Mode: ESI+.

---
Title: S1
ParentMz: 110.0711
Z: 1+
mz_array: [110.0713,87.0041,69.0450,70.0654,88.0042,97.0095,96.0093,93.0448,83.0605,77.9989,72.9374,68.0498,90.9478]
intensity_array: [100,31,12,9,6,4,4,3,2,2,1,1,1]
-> The ion is C5H8N3+. This scan alone may not settle the call. Observed at 11.8 min.

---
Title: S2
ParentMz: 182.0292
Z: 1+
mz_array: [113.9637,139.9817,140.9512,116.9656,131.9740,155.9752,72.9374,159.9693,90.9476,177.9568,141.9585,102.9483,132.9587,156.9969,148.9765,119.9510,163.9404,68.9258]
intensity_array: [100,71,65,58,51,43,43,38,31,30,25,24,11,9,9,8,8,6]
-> Likely inorganic or metal-containing ion. Observed at 12.5 min.

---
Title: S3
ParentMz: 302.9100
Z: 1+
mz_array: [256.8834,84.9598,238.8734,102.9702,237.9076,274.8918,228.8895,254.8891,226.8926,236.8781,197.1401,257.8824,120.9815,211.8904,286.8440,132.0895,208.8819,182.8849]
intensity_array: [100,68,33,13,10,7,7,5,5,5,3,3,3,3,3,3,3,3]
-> Likely inorganic or metal-containing ion. Observed at 12.0 min.

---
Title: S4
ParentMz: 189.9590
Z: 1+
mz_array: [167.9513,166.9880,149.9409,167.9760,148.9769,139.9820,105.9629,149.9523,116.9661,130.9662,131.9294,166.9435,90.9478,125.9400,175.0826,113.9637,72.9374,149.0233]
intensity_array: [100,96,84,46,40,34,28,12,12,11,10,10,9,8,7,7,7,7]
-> Likely inorganic or metal-containing ion. Observed at 12.3 min.

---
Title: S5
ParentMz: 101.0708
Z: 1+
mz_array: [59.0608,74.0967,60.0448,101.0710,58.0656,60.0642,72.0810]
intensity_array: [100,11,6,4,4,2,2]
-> Likely formula C4H8N2O ([M+H]+, ion C4H9N2O+). Likely class: Carboxylic acids and derivatives. Observed at 11.8 min.
Ranked candidates for C4H8N2O [M+H]+: N-(1-aminoethylidene)acetamide, CC(=O)N=C(C)N 0.20; N-(methyliminomethyl)acetamide, CN=CNC(C)=O 0.05; other 0.75
Peaks: 101.0710: precursor; 60.0448: C2H6NO+ (loss of C2H3N); 59.0608: C2H7N2+ (loss of C2H2O)

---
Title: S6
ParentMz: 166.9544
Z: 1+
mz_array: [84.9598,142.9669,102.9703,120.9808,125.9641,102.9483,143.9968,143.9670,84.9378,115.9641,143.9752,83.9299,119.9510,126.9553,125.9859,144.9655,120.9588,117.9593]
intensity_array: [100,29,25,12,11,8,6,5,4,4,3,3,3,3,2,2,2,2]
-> Likely inorganic or metal-containing ion. Observed at 12.0 min.

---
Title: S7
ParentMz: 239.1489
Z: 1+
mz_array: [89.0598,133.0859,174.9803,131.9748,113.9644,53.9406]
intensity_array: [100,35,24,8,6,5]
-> Likely pentaethylene glycol, OCCOCCOCCOCCOCCO (C10H22O6, [M+H]+). Observed at 11.7 min.
Ranked candidates for C10H22O6 [M+H]+: pentaethylene glycol, OCCOCCOCCOCCOCCO 0.77; other 0.23
Peaks: 133.0859: C6H13O3+; 89.0598: C4H9O2+

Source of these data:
MS platform: Q Exactive
This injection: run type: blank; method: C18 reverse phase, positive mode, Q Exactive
Project: ONR Primary - Rat - plasma
Repository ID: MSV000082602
